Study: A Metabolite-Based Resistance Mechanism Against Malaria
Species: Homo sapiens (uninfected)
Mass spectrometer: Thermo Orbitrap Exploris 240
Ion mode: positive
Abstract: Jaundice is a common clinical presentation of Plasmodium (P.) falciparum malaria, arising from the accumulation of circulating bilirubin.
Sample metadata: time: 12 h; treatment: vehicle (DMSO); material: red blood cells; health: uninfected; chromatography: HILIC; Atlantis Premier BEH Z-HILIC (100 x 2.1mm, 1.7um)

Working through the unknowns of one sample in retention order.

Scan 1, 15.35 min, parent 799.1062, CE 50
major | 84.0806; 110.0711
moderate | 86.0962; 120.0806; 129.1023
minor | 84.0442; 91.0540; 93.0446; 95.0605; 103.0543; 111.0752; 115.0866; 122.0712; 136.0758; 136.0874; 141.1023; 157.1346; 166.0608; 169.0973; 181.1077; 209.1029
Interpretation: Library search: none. No confident formula. Fragments with one fitting formula: 141.1023 C7H13N2O+, 136.0758 C8H10NO+, 129.1023 C6H13N2O+, 120.0806 C8H10N+, 115.0866 C5H11N2O+, 110.0711 C5H8N3+, 103.0543 C8H7+, 93.0446 C5H5N2+, 86.0962 C5H12N+, 84.0806 C5H10N+, 84.0442 C4H6NO+. Possible markers: 120.0806 (phenylalanine immonium), 110.0711 (histidine immonium), 86.0962 (leucine or isoleucine immonium). The spectrum may be mixed.

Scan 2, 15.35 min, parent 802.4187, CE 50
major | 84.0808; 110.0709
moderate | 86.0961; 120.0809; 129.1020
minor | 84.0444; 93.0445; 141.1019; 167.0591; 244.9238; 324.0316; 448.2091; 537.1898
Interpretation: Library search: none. No confident formula. Fragments with one fitting formula: 141.1019 C7H13N2O+, 129.1020 C6H13N2O+, 120.0809 C8H10N+, 110.0709 C5H8N3+, 93.0445 C5H5N2+, 86.0961 C5H12N+, 84.0808 C5H10N+, 84.0444 C4H6NO+. Possible markers: 120.0809 (phenylalanine immonium), 110.0709 (histidine immonium), 86.0961 (leucine or isoleucine immonium). The spectrum may be mixed.

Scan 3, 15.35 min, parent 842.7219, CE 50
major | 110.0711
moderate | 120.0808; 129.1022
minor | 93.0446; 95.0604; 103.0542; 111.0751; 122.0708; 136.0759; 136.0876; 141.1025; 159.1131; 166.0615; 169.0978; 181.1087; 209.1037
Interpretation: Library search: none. No confident formula. Fragments with one fitting formula: 141.1025 C7H13N2O+, 136.0759 C8H10NO+, 129.1022 C6H13N2O+, 120.0808 C8H10N+, 110.0711 C5H8N3+, 95.0604 C5H7N2+, 93.0446 C5H5N2+. Possible markers: 120.0808 (phenylalanine immonium), 110.0711 (histidine immonium). The spectrum may be mixed.

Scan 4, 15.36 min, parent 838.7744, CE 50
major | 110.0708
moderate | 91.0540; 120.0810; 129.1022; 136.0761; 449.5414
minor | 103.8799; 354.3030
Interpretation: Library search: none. No confident formula. Fragments with one fitting formula: 129.1022 C6H13N2O+, 120.0810 C8H10N+, 110.0708 C5H8N3+, 91.0540 C7H7+. Possible markers: 120.0810 (phenylalanine immonium), 110.0708 (histidine immonium), 91.0540 (benzyl or tropylium). The spectrum may be mixed.

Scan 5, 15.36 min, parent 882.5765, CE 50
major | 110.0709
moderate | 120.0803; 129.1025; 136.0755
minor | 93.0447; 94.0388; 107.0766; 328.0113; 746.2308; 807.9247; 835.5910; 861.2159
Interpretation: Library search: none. No confident formula. Fragments with one fitting formula: 136.0755 C8H10NO+, 129.1025 C6H13N2O+, 120.0803 C8H10N+, 110.0709 C5H8N3+, 93.0447 C5H5N2+. Possible markers: 136.0755 (tyrosine immonium), 120.0803 (phenylalanine immonium), 110.0709 (histidine immonium).

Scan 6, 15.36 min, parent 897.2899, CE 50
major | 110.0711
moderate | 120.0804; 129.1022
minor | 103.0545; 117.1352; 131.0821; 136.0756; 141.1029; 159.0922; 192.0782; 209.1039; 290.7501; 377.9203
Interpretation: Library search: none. No confident formula. Fragments with one fitting formula: 136.0756 C8H10NO+, 129.1022 C6H13N2O+, 120.0804 C8H10N+, 110.0711 C5H8N3+, 103.0545 C8H7+. Possible markers: 120.0804 (phenylalanine immonium), 110.0711 (histidine immonium). The spectrum may be mixed.

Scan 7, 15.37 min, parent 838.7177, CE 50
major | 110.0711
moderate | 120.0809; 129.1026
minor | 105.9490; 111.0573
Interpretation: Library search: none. No confident formula. Fragments with one fitting formula: 120.0809 C8H10N+, 110.0711 C5H8N3+. Possible markers: 120.0809 (phenylalanine immonium), 110.0711 (histidine immonium). The spectrum may be mixed.

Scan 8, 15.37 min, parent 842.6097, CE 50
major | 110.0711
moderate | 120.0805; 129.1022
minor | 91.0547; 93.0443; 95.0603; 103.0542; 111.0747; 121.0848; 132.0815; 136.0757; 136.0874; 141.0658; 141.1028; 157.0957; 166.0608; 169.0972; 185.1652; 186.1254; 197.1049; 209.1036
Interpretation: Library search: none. No confident formula. Fragments with one fitting formula: 169.0972 C8H13N2O2+, 136.0757 C8H10NO+, 129.1022 C6H13N2O+, 120.0805 C8H10N+, 110.0711 C5H8N3+, 95.0603 C5H7N2+, 93.0443 C5H5N2+. Possible markers: 120.0805 (phenylalanine immonium), 110.0711 (histidine immonium). The spectrum may be mixed.
